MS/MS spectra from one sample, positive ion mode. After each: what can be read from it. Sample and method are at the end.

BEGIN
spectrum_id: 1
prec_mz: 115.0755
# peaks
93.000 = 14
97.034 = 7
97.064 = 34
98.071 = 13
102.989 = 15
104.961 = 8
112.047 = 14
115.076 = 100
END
Ion C6H11O2+, likely [M+H]+ of C6H10O2; structure open. tR 122 s.

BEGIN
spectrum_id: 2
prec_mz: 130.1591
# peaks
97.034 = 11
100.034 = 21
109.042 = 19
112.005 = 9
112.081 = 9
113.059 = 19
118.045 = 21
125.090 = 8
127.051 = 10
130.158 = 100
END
Ion formula probably C8H20N+. tR 94 s.

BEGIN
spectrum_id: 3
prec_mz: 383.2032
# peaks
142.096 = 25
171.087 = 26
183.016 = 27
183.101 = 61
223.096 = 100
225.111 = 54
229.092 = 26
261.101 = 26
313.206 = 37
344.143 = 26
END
Unknown. tR 106 s.

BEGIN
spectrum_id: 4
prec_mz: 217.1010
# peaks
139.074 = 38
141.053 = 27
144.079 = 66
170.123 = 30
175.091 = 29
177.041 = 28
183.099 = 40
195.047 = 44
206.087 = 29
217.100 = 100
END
Neutral losses: C2H2O to 175.091. tR 107 s.

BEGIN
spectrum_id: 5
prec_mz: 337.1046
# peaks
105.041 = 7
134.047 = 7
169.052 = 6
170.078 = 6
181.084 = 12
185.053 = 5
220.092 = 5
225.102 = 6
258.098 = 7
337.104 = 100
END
Ion formula probably C18H18NaO5+. Another ion of the same compound would help confirm this. tR 115 s.

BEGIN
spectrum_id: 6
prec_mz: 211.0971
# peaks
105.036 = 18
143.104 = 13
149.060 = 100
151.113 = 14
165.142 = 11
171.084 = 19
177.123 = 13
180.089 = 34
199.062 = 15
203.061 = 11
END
Ion formula probably C11H15O4+. Much of the strong signal is not assigned to this ion. tR 103 s.

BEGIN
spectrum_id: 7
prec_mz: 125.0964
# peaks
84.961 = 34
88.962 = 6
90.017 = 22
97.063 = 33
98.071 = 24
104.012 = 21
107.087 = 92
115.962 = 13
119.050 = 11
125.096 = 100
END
Ion formula probably C8H13O+. This scan alone may not settle the call. tR 104 s.

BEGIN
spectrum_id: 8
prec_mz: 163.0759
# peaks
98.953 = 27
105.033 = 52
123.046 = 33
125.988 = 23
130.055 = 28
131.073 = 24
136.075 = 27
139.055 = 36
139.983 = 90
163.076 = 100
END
Ion formula probably C10H11O2+. This scan alone may not settle the call. Much of the strong signal is not assigned to this ion. tR 106 s.

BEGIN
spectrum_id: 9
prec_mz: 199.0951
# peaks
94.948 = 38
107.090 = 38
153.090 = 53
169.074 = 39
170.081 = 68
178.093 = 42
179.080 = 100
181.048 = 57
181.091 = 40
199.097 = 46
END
Neutral losses: CH2O2 to 153.090. tR 114 s.

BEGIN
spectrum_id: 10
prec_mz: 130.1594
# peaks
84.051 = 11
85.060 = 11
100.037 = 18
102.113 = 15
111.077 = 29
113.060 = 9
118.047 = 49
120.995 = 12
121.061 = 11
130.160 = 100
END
Ion formula probably C8H20N+. Much of the strong signal is not assigned to this ion. tR 102 s.

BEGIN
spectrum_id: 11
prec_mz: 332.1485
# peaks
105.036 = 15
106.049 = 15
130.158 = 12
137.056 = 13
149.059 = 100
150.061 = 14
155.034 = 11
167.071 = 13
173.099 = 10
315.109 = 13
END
Ion formula probably C18H22NO5+. This scan alone may not settle the call. tR 124 s.
Peak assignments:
  167.071 C9H11O3+ (C9H11NO2 lost)
  155.034 C7H7O4+ (C11H15NO lost)
  149.059 C9H9O2+ (C9H13NO3 lost)
  106.049 C3H8NO3+

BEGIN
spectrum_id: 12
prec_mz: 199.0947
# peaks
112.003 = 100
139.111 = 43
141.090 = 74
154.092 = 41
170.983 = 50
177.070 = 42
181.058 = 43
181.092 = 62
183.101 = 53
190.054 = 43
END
Unassigned. tR 109 s.

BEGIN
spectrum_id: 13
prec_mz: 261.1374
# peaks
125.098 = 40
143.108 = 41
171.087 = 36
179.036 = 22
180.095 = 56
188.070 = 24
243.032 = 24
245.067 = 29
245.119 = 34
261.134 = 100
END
Small ions: 143.108 C8H15O2+, 125.098 C8H13O+. tR 99 s.

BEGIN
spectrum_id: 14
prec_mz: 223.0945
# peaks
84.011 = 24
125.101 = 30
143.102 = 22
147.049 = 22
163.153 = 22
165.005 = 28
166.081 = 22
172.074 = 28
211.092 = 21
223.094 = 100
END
Ion formula probably C10H16NaO4+. Another ion of the same compound would help confirm this. Much of the strong signal is not assigned to this ion. tR 97 s.

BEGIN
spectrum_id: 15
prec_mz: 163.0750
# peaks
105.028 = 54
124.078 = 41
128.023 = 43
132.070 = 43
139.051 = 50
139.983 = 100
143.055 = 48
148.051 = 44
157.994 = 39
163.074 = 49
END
Ion formula probably C10H11O2+. This scan alone may not settle the call. Much of the strong signal is not assigned to this ion. tR 107 s.

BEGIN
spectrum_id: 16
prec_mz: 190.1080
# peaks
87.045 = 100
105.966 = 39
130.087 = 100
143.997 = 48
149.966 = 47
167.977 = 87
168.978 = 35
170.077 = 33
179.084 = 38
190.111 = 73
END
Neutral losses: C2H4O2 to 130.087. Small ions: 130.087 C6H12NO2+, 87.045 C4H7O2+. tR 114 s.

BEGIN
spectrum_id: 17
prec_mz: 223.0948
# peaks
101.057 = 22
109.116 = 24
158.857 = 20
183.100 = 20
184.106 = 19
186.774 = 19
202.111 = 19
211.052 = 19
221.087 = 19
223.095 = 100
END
Ion formula probably C10H16NaO4+. Another ion of the same compound would help confirm this. Much of the strong signal is not assigned to this ion. tR 100 s.

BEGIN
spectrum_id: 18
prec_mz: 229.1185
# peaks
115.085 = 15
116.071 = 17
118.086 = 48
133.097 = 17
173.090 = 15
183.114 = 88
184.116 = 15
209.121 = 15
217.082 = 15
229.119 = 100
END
Ion formula probably C10H17N2O4+. tR 98 s.

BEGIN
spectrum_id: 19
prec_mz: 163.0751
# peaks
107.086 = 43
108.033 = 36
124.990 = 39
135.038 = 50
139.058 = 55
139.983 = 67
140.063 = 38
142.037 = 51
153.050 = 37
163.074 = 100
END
Ion formula probably C10H11O2+. This scan alone may not settle the call. Much of the strong signal is not assigned to this ion. tR 101 s.

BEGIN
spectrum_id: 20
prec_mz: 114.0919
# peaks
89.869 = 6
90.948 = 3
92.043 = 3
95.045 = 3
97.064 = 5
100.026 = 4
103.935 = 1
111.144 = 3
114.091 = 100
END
Ion formula probably C6H12NO+. tR 93 s.

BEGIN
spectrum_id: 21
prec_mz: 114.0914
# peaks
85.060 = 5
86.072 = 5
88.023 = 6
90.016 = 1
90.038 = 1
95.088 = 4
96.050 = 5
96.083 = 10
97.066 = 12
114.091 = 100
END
Ion formula probably C6H12NO+. tR 94 s.

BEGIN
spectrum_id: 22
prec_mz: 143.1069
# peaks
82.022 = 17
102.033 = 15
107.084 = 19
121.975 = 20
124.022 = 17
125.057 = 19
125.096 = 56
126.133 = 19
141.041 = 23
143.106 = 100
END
Composition C8H15O2+; not identified further. Much of the strong signal is not assigned to this ion. tR 125 s.

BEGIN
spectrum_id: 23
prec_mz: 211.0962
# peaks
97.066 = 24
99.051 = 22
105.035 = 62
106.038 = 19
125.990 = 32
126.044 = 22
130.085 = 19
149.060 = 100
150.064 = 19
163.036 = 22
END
Ion formula probably C11H15O4+. Much of the strong signal is not assigned to this ion. tR 117 s.

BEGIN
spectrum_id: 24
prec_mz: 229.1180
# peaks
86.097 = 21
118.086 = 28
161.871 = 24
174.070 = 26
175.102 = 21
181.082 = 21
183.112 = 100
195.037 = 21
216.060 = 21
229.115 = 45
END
Composition C10H17N2O4+; not identified further. This scan alone may not settle the call. Much of the strong signal is not assigned to this ion. tR 89 s.

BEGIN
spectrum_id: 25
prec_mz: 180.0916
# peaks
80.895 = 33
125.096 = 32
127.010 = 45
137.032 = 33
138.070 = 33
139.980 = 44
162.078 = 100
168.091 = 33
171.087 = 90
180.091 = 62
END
No annotation. tR 96 s.

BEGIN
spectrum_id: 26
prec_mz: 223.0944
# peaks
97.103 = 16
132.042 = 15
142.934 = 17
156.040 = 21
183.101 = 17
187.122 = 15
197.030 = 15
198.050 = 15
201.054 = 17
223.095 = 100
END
Ion formula probably C10H16NaO4+. Much of the strong signal is not assigned to this ion. tR 114 s.

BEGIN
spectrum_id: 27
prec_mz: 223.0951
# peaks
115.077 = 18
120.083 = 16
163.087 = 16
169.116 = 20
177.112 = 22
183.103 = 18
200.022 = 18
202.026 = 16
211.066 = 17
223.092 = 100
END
Small ions: 115.077 C6H11O2+. tR 92 s.

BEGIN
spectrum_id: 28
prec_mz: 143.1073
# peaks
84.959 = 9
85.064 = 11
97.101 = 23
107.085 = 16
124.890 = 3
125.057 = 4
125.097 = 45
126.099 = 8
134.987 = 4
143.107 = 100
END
Composition C8H15O2+; not identified further. This scan alone may not settle the call. tR 90 s.
Candidates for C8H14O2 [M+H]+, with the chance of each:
  0.06 4,6-dimethyloxepan-2-one, CC1COC(=O)CC(C)C1
  0.04 CCCC1CCCC(=O)O1
  0.03 gamma-Octanolactone, CCCCC1CCC(=O)O1
  0.87 other
Peak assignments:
  143.107 precursor
  125.097 C8H13O+ (H2O lost)
  107.085 C8H11+ (2 H2O lost)
  97.101 C7H13+ (CH2O2 lost)
  85.064 C5H9O+ (C3H6O lost)

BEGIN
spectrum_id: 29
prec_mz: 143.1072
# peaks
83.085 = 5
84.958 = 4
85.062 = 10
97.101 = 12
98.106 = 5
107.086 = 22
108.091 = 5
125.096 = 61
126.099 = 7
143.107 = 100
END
Composition C8H15O2+; not identified further. This scan alone may not settle the call. tR 91 s.
Candidates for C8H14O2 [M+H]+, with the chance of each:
  0.06 4,6-dimethyloxepan-2-one, CC1COC(=O)CC(C)C1
  0.04 CCCC1CCCC(=O)O1
  0.03 gamma-Octanolactone, CCCCC1CCC(=O)O1
  0.87 other
Peak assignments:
  143.107 precursor
  125.096 C8H13O+ (H2O lost)
  107.086 C8H11+ (2 H2O lost)
  97.101 C7H13+ (CH2O2 lost)
  83.085 C6H11+ (C2H4O2 lost)

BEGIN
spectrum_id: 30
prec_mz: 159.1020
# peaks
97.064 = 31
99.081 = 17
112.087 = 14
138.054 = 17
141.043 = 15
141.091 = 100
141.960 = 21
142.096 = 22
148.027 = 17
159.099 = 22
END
Ion C8H15O3+, likely [M+H]+ of C8H14O3; structure open. Much of the strong signal is not assigned to this ion. tR 110 s.

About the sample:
Organism: Homo sapiens
Mass spectrometer: maXis (Bruker Daltonics maXis series)
Preparation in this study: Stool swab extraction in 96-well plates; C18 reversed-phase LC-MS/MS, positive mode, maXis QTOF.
Material: human stool
Dataset: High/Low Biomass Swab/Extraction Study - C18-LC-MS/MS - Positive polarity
